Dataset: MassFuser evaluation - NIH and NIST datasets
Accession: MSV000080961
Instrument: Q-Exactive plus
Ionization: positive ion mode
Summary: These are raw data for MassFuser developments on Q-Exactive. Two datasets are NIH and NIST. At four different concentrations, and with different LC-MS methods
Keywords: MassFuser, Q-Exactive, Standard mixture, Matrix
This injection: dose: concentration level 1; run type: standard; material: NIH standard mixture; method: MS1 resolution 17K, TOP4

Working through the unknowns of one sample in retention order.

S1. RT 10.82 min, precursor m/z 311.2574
{"m_z": [55.0548,57.0704,67.0546,69.0702,79.0545,81.0701,83.0857,93.0700,95.0856,97.1013,107.0857,109.1013,111.0806,119.0856,121.0649,121.1014,123.0805,123.1169,127.1119,131.0859,135.0806,135.1169,137.1325,139.0757,147.0804,149.1327,163.0755,167.1434,169.1221,189.0913,201.1275,215.1072,233.2270,243.2114,261.2210,279.2317], "intensity": [21,100,57,37,21,78,69,48,78,12,84,49,30,26,14,62,12,14,66,13,56,63,16,17,18,36,28,13,14,27,19,13,38,23,34,55], "label": ["C4H7+","C4H9+","C5H7+","C5H9+","C6H7+","C6H9+","C6H11+","C7H9+","C7H11+","C7H13+","C8H11+","C8H13+","C7H11O+","C9H11+ (loss of C10H24O3)","C8H9O+ (loss of C11H26O2)","C9H13+ (loss of C10H22O3)","C8H11O+ (loss of C11H24O2)","C9H15+ (loss of C10H20O3)","C8H15O+ (loss of C11H20O2)","C10H11+ (loss of C9H24O3)","C9H11O+ (loss of C10H24O2)","C10H15+ (loss of C9H20O3)","C10H17+ (loss of C9H18O3)","C8H11O2+ (loss of C11H24O)","C10H11O+ (loss of C9H24O2)","C11H17+ (loss of C8H18O3)","","C11H19O+ (loss of C8H16O2)","C10H17O2+ (loss of C9H18O)","","","","C17H29+ (loss of C2H6O3)","C18H27+ (loss of CH8O3)","C18H29O+ (loss of CH6O2)","C18H31O2+ (loss of CH4O)"]}
Annotation: Likely the lipid FA 18:2;O methyl ester (C19H34O3, [M+H]+). Confidence 0.73.

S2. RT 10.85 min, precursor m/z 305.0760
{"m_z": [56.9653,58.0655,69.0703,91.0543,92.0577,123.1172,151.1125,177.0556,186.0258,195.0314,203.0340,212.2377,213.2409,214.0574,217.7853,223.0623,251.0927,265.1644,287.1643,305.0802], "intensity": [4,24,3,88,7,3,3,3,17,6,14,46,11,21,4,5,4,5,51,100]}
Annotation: Fragments with one fitting formula: 91.0543 C7H7+, 58.0655 C3H8N+. Possible markers: 91.0543 (benzyl or tropylium).

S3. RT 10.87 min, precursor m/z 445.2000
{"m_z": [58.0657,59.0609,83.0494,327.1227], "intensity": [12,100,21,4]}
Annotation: Fragments with one fitting formula: 83.0494 C5H7O+, 59.0609 C2H7N2+, 58.0657 C3H8N+. Formula candidates: C19H30N6NaO3S+, score 0.21; C20H33N2O7S+, score 0.17.
